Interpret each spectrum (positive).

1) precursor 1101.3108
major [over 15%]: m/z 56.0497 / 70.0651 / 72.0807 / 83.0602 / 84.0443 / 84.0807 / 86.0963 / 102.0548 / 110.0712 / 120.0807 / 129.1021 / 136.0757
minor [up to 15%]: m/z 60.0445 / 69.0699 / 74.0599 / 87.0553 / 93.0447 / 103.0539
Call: Low-mass fragments fit 136.0757 C8H10NO+, 129.1021 C6H13N2O+, 120.0807 C8H10N+, 110.0712 C5H8N3+, 103.0539 C8H7+, 102.0548 C4H8NO2+, 93.0447 C5H5N2+, 87.0553 C3H7N2O+, 86.0963 C5H12N+, 84.0807 C5H10N+, 84.0443 C4H6NO+, 83.0602 C4H7N2+, 74.0599 C3H8NO+, 72.0807 C4H10N+, 70.0651 C4H8N+, 69.0699 C5H9+, 60.0445 C2H6NO+, 56.0497 C3H6N+. Eluted at 4.8 min.

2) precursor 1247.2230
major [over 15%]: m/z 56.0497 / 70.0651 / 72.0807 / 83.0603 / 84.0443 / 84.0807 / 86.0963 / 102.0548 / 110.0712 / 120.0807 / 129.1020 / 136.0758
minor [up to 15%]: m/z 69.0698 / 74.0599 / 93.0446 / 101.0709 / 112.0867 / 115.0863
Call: Low-mass fragments fit 136.0758 C8H10NO+, 129.1020 C6H13N2O+, 120.0807 C8H10N+, 115.0863 C5H11N2O+, 112.0867 C5H10N3+, 110.0712 C5H8N3+, 102.0548 C4H8NO2+, 101.0709 C4H9N2O+, 93.0446 C5H5N2+, 86.0963 C5H12N+, 84.0807 C5H10N+, 84.0443 C4H6NO+, 83.0603 C4H7N2+, 74.0599 C3H8NO+, 72.0807 C4H10N+, 70.0651 C4H8N+, 69.0698 C5H9+, 56.0497 C3H6N+. Eluted at 4.8 min.

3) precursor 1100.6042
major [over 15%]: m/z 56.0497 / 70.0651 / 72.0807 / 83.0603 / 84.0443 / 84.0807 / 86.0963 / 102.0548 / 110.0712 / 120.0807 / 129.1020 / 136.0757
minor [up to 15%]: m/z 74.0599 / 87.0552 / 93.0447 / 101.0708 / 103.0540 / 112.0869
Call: Low-mass fragments fit 136.0757 C8H10NO+, 129.1020 C6H13N2O+, 120.0807 C8H10N+, 112.0869 C5H10N3+, 110.0712 C5H8N3+, 103.0540 C8H7+, 102.0548 C4H8NO2+, 101.0708 C4H9N2O+, 93.0447 C5H5N2+, 87.0552 C3H7N2O+, 86.0963 C5H12N+, 84.0807 C5H10N+, 84.0443 C4H6NO+, 83.0603 C4H7N2+, 74.0599 C3H8NO+, 72.0807 C4H10N+, 70.0651 C4H8N+, 56.0497 C3H6N+. Eluted at 4.8 min.

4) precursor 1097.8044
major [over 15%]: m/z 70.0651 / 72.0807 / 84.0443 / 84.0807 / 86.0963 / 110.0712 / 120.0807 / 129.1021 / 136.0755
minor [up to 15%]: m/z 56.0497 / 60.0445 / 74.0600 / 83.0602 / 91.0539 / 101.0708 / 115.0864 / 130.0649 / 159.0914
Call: Low-mass fragments fit 159.0914 C10H11N2+, 136.0755 C8H10NO+, 130.0649 C9H8N+, 129.1021 C6H13N2O+, 120.0807 C8H10N+, 115.0864 C5H11N2O+, 110.0712 C5H8N3+, 91.0539 C7H7+, 86.0963 C5H12N+, 84.0807 C5H10N+, 84.0443 C4H6NO+, 83.0602 C4H7N2+, 74.0600 C3H8NO+, 72.0807 C4H10N+, 70.0651 C4H8N+, 60.0445 C2H6NO+, 56.0497 C3H6N+. Eluted at 4.8 min.

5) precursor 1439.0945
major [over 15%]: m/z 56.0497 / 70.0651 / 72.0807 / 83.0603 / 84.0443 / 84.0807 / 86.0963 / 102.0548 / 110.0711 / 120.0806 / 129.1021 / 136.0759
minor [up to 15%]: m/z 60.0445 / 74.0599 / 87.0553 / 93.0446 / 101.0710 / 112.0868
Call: Low-mass fragments fit 136.0759 C8H10NO+, 129.1021 C6H13N2O+, 120.0806 C8H10N+, 112.0868 C5H10N3+, 110.0711 C5H8N3+, 102.0548 C4H8NO2+, 101.0710 C4H9N2O+, 93.0446 C5H5N2+, 87.0553 C3H7N2O+, 86.0963 C5H12N+, 84.0807 C5H10N+, 84.0443 C4H6NO+, 83.0603 C4H7N2+, 74.0599 C3H8NO+, 72.0807 C4H10N+, 70.0651 C4H8N+, 60.0445 C2H6NO+, 56.0497 C3H6N+. Eluted at 4.8 min.

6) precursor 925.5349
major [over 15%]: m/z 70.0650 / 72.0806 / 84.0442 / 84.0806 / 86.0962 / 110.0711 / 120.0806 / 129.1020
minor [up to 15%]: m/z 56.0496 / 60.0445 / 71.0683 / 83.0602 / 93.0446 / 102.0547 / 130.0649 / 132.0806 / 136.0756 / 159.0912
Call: Low-mass fragments fit 159.0912 C10H11N2+, 136.0756 C8H10NO+, 132.0806 C9H10N+, 130.0649 C9H8N+, 129.1020 C6H13N2O+, 120.0806 C8H10N+, 110.0711 C5H8N3+, 93.0446 C5H5N2+, 86.0962 C5H12N+, 84.0806 C5H10N+, 84.0442 C4H6NO+, 83.0602 C4H7N2+, 72.0806 C4H10N+, 70.0650 C4H8N+, 60.0445 C2H6NO+, 56.0496 C3H6N+. Eluted at 4.8 min.

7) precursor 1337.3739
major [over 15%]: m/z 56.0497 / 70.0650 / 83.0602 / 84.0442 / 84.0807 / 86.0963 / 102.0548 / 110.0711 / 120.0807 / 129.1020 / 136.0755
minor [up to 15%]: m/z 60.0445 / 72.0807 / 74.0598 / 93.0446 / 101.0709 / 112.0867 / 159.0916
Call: Low-mass fragments fit 159.0916 C10H11N2+, 136.0755 C8H10NO+, 129.1020 C6H13N2O+, 120.0807 C8H10N+, 112.0867 C5H10N3+, 110.0711 C5H8N3+, 102.0548 C4H8NO2+, 101.0709 C4H9N2O+, 93.0446 C5H5N2+, 86.0963 C5H12N+, 84.0807 C5H10N+, 84.0442 C4H6NO+, 83.0602 C4H7N2+, 74.0598 C3H8NO+, 72.0807 C4H10N+, 70.0650 C4H8N+, 60.0445 C2H6NO+, 56.0497 C3H6N+. Eluted at 4.8 min.

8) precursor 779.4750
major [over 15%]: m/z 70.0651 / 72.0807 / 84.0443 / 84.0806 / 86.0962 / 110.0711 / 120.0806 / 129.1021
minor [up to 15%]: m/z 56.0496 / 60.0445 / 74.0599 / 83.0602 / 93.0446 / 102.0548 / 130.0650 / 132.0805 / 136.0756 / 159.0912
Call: Low-mass fragments fit 159.0912 C10H11N2+, 136.0756 C8H10NO+, 132.0805 C9H10N+, 130.0650 C9H8N+, 129.1021 C6H13N2O+, 120.0806 C8H10N+, 110.0711 C5H8N3+, 102.0548 C4H8NO2+, 93.0446 C5H5N2+, 86.0962 C5H12N+, 84.0806 C5H10N+, 84.0443 C4H6NO+, 83.0602 C4H7N2+, 74.0599 C3H8NO+, 72.0807 C4H10N+, 70.0651 C4H8N+, 60.0445 C2H6NO+, 56.0496 C3H6N+. Eluted at 4.8 min.

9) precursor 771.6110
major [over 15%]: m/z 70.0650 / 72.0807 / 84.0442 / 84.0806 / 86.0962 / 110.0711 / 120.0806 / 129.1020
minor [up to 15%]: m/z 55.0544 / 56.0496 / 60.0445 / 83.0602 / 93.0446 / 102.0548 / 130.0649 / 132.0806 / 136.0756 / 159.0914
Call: Low-mass fragments fit 159.0914 C10H11N2+, 136.0756 C8H10NO+, 132.0806 C9H10N+, 130.0649 C9H8N+, 129.1020 C6H13N2O+, 120.0806 C8H10N+, 110.0711 C5H8N3+, 102.0548 C4H8NO2+, 93.0446 C5H5N2+, 86.0962 C5H12N+, 84.0806 C5H10N+, 84.0442 C4H6NO+, 83.0602 C4H7N2+, 72.0807 C4H10N+, 70.0650 C4H8N+, 60.0445 C2H6NO+, 56.0496 C3H6N+, 55.0544 C4H7+. Eluted at 4.9 min.

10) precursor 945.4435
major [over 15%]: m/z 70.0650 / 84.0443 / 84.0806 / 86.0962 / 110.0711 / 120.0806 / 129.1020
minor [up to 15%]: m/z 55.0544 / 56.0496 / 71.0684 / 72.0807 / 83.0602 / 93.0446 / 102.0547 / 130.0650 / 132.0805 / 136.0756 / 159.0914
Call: Low-mass fragments fit 159.0914 C10H11N2+, 136.0756 C8H10NO+, 132.0805 C9H10N+, 130.0650 C9H8N+, 129.1020 C6H13N2O+, 120.0806 C8H10N+, 110.0711 C5H8N3+, 93.0446 C5H5N2+, 86.0962 C5H12N+, 84.0806 C5H10N+, 84.0443 C4H6NO+, 83.0602 C4H7N2+, 72.0807 C4H10N+, 70.0650 C4H8N+, 56.0496 C3H6N+. Eluted at 4.9 min.

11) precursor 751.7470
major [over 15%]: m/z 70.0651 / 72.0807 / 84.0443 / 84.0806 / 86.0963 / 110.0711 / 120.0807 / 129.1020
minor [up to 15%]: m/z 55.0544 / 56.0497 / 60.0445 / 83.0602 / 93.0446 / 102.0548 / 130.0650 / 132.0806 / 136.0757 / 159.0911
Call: Low-mass fragments fit 159.0911 C10H11N2+, 136.0757 C8H10NO+, 132.0806 C9H10N+, 130.0650 C9H8N+, 129.1020 C6H13N2O+, 120.0807 C8H10N+, 110.0711 C5H8N3+, 102.0548 C4H8NO2+, 93.0446 C5H5N2+, 86.0963 C5H12N+, 84.0806 C5H10N+, 84.0443 C4H6NO+, 83.0602 C4H7N2+, 72.0807 C4H10N+, 70.0651 C4H8N+, 60.0445 C2H6NO+, 56.0497 C3H6N+, 55.0544 C4H7+. Eluted at 4.9 min.

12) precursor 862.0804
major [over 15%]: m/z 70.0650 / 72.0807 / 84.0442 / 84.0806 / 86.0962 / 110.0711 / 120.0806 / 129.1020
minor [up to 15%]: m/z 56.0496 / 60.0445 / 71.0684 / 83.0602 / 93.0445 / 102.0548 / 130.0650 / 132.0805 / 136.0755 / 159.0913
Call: Low-mass fragments fit 159.0913 C10H11N2+, 136.0755 C8H10NO+, 132.0805 C9H10N+, 130.0650 C9H8N+, 129.1020 C6H13N2O+, 120.0806 C8H10N+, 110.0711 C5H8N3+, 102.0548 C4H8NO2+, 86.0962 C5H12N+, 84.0806 C5H10N+, 84.0442 C4H6NO+, 83.0602 C4H7N2+, 72.0807 C4H10N+, 70.0650 C4H8N+, 60.0445 C2H6NO+, 56.0496 C3H6N+. Eluted at 4.9 min.

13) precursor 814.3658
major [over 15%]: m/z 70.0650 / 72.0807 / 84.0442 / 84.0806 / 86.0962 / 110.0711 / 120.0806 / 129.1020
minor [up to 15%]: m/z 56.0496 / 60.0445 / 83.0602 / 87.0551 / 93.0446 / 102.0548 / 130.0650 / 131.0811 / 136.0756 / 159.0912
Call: Low-mass fragments fit 159.0912 C10H11N2+, 136.0756 C8H10NO+, 130.0650 C9H8N+, 129.1020 C6H13N2O+, 120.0806 C8H10N+, 110.0711 C5H8N3+, 102.0548 C4H8NO2+, 93.0446 C5H5N2+, 86.0962 C5H12N+, 84.0806 C5H10N+, 84.0442 C4H6NO+, 83.0602 C4H7N2+, 72.0807 C4H10N+, 70.0650 C4H8N+, 60.0445 C2H6NO+, 56.0496 C3H6N+. Eluted at 4.9 min.

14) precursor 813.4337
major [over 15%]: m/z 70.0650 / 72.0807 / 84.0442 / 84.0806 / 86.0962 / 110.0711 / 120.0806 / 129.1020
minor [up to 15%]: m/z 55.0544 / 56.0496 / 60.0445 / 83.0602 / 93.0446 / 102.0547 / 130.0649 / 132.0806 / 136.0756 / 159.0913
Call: Low-mass fragments fit 159.0913 C10H11N2+, 136.0756 C8H10NO+, 132.0806 C9H10N+, 130.0649 C9H8N+, 129.1020 C6H13N2O+, 120.0806 C8H10N+, 110.0711 C5H8N3+, 102.0547 C4H8NO2+, 93.0446 C5H5N2+, 86.0962 C5H12N+, 84.0806 C5H10N+, 84.0442 C4H6NO+, 83.0602 C4H7N2+, 72.0807 C4H10N+, 70.0650 C4H8N+, 60.0445 C2H6NO+, 56.0496 C3H6N+, 55.0544 C4H7+. Eluted at 4.9 min.

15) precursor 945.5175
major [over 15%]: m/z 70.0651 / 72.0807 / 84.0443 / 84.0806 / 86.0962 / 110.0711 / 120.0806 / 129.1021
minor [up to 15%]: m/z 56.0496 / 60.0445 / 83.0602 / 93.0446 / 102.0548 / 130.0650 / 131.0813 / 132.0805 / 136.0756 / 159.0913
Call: Low-mass fragments fit 159.0913 C10H11N2+, 136.0756 C8H10NO+, 130.0650 C9H8N+, 129.1021 C6H13N2O+, 120.0806 C8H10N+, 110.0711 C5H8N3+, 93.0446 C5H5N2+, 86.0962 C5H12N+, 84.0806 C5H10N+, 84.0443 C4H6NO+, 83.0602 C4H7N2+, 72.0807 C4H10N+, 70.0651 C4H8N+, 56.0496 C3H6N+. Eluted at 4.9 min.

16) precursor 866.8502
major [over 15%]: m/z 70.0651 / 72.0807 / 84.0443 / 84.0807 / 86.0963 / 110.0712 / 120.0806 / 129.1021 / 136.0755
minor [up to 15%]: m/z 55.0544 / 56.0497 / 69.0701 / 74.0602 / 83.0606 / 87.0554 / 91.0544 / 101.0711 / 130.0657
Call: Low-mass fragments fit 136.0755 C8H10NO+, 129.1021 C6H13N2O+, 120.0806 C8H10N+, 110.0712 C5H8N3+, 101.0711 C4H9N2O+, 91.0544 C7H7+, 87.0554 C3H7N2O+, 86.0963 C5H12N+, 84.0807 C5H10N+, 84.0443 C4H6NO+, 83.0606 C4H7N2+, 74.0602 C3H8NO+, 72.0807 C4H10N+, 70.0651 C4H8N+, 69.0701 C5H9+, 56.0497 C3H6N+, 55.0544 C4H7+. Eluted at 4.9 min.

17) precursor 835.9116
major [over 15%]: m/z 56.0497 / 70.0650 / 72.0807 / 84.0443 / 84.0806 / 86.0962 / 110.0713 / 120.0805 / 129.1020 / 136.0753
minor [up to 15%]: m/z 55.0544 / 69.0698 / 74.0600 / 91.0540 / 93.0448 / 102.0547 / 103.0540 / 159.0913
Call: Low-mass fragments fit 159.0913 C10H11N2+, 136.0753 C8H10NO+, 129.1020 C6H13N2O+, 120.0805 C8H10N+, 110.0713 C5H8N3+, 103.0540 C8H7+, 102.0547 C4H8NO2+, 91.0540 C7H7+, 86.0962 C5H12N+, 84.0806 C5H10N+, 84.0443 C4H6NO+, 74.0600 C3H8NO+, 72.0807 C4H10N+, 70.0650 C4H8N+, 69.0698 C5H9+, 56.0497 C3H6N+, 55.0544 C4H7+. Eluted at 4.9 min.

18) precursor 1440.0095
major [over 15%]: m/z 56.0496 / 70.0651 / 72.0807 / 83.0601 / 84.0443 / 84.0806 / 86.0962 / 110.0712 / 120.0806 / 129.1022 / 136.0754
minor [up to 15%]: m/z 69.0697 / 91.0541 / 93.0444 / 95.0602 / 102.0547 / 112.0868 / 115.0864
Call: Low-mass fragments fit 136.0754 C8H10NO+, 129.1022 C6H13N2O+, 120.0806 C8H10N+, 115.0864 C5H11N2O+, 112.0868 C5H10N3+, 110.0712 C5H8N3+, 102.0547 C4H8NO2+, 95.0602 C5H7N2+, 93.0444 C5H5N2+, 91.0541 C7H7+, 86.0962 C5H12N+, 84.0806 C5H10N+, 84.0443 C4H6NO+, 83.0601 C4H7N2+, 72.0807 C4H10N+, 70.0651 C4H8N+, 69.0697 C5H9+, 56.0496 C3H6N+. Eluted at 4.9 min.

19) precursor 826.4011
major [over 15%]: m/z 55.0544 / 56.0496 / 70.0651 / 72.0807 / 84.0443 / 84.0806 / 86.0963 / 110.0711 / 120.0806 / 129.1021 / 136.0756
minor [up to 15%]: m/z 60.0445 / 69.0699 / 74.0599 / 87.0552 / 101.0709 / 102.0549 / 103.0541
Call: Low-mass fragments fit 136.0756 C8H10NO+, 129.1021 C6H13N2O+, 120.0806 C8H10N+, 110.0711 C5H8N3+, 103.0541 C8H7+, 102.0549 C4H8NO2+, 101.0709 C4H9N2O+, 87.0552 C3H7N2O+, 86.0963 C5H12N+, 84.0806 C5H10N+, 84.0443 C4H6NO+, 74.0599 C3H8NO+, 72.0807 C4H10N+, 70.0651 C4H8N+, 69.0699 C5H9+, 60.0445 C2H6NO+, 56.0496 C3H6N+, 55.0544 C4H7+. Eluted at 4.9 min.

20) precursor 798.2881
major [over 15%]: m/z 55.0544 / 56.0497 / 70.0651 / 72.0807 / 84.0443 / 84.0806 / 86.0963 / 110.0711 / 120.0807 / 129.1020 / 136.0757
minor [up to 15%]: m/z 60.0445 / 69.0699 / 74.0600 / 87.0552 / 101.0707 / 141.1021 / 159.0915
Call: Low-mass fragments fit 159.0915 C10H11N2+, 141.1021 C7H13N2O+, 136.0757 C8H10NO+, 129.1020 C6H13N2O+, 120.0807 C8H10N+, 110.0711 C5H8N3+, 101.0707 C4H9N2O+, 87.0552 C3H7N2O+, 86.0963 C5H12N+, 84.0806 C5H10N+, 84.0443 C4H6NO+, 74.0600 C3H8NO+, 72.0807 C4H10N+, 70.0651 C4H8N+, 69.0699 C5H9+, 60.0445 C2H6NO+, 56.0497 C3H6N+, 55.0544 C4H7+. Eluted at 4.9 min.

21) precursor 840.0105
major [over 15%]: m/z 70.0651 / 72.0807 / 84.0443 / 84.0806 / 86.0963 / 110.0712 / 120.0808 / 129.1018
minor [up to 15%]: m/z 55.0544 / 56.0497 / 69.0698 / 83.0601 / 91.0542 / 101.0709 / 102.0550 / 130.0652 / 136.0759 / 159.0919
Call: Low-mass fragments fit 159.0919 C10H11N2+, 136.0759 C8H10NO+, 130.0652 C9H8N+, 129.1018 C6H13N2O+, 120.0808 C8H10N+, 110.0712 C5H8N3+, 102.0550 C4H8NO2+, 101.0709 C4H9N2O+, 91.0542 C7H7+, 86.0963 C5H12N+, 84.0806 C5H10N+, 84.0443 C4H6NO+, 83.0601 C4H7N2+, 72.0807 C4H10N+, 70.0651 C4H8N+, 69.0698 C5H9+, 56.0497 C3H6N+, 55.0544 C4H7+. Eluted at 4.9 min.

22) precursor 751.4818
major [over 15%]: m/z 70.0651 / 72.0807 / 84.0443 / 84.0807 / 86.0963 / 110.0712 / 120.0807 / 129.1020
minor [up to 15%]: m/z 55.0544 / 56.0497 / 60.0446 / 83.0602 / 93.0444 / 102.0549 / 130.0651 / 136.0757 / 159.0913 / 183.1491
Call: Low-mass fragments fit 159.0913 C10H11N2+, 136.0757 C8H10NO+, 130.0651 C9H8N+, 129.1020 C6H13N2O+, 120.0807 C8H10N+, 110.0712 C5H8N3+, 102.0549 C4H8NO2+, 93.0444 C5H5N2+, 86.0963 C5H12N+, 84.0807 C5H10N+, 84.0443 C4H6NO+, 83.0602 C4H7N2+, 72.0807 C4H10N+, 70.0651 C4H8N+, 60.0446 C2H6NO+, 56.0497 C3H6N+, 55.0544 C4H7+. Eluted at 4.9 min.

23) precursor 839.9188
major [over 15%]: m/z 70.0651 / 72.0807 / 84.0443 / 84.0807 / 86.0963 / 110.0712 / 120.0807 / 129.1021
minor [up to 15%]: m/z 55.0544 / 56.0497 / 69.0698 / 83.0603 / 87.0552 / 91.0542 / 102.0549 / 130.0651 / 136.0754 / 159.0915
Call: Low-mass fragments fit 159.0915 C10H11N2+, 136.0754 C8H10NO+, 130.0651 C9H8N+, 129.1021 C6H13N2O+, 120.0807 C8H10N+, 110.0712 C5H8N3+, 102.0549 C4H8NO2+, 91.0542 C7H7+, 87.0552 C3H7N2O+, 86.0963 C5H12N+, 84.0807 C5H10N+, 84.0443 C4H6NO+, 83.0603 C4H7N2+, 72.0807 C4H10N+, 70.0651 C4H8N+, 69.0698 C5H9+, 56.0497 C3H6N+, 55.0544 C4H7+. Eluted at 4.9 min.

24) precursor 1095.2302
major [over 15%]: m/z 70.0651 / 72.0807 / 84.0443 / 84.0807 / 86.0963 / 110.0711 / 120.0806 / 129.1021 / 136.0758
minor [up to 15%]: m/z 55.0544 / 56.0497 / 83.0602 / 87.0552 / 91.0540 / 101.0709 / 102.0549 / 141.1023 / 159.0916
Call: Low-mass fragments fit 159.0916 C10H11N2+, 141.1023 C7H13N2O+, 136.0758 C8H10NO+, 129.1021 C6H13N2O+, 120.0806 C8H10N+, 110.0711 C5H8N3+, 102.0549 C4H8NO2+, 101.0709 C4H9N2O+, 91.0540 C7H7+, 87.0552 C3H7N2O+, 86.0963 C5H12N+, 84.0807 C5H10N+, 84.0443 C4H6NO+, 83.0602 C4H7N2+, 72.0807 C4H10N+, 70.0651 C4H8N+, 56.0497 C3H6N+, 55.0544 C4H7+. Eluted at 4.9 min.

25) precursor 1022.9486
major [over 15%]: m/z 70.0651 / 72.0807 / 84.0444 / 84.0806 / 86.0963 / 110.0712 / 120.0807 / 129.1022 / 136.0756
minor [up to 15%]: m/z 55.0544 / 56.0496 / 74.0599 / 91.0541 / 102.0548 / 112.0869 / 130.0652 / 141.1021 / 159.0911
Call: Low-mass fragments fit 159.0911 C10H11N2+, 141.1021 C7H13N2O+, 136.0756 C8H10NO+, 130.0652 C9H8N+, 129.1022 C6H13N2O+, 120.0807 C8H10N+, 112.0869 C5H10N3+, 110.0712 C5H8N3+, 102.0548 C4H8NO2+, 91.0541 C7H7+, 86.0963 C5H12N+, 84.0806 C5H10N+, 84.0444 C4H6NO+, 74.0599 C3H8NO+, 72.0807 C4H10N+, 70.0651 C4H8N+, 56.0496 C3H6N+, 55.0544 C4H7+. Eluted at 4.9 min.

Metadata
Source: Mus musculus
Instrument: Q Exactive
Preparation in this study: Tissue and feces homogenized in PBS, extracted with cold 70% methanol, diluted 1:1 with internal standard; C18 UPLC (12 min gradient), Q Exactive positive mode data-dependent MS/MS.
Sample: material: liver; extract: 70% methanol; genotype: Baat knockout
Study: BAAT knockout mouse metabolome
Keywords: Mouse, bile acid, BAAT
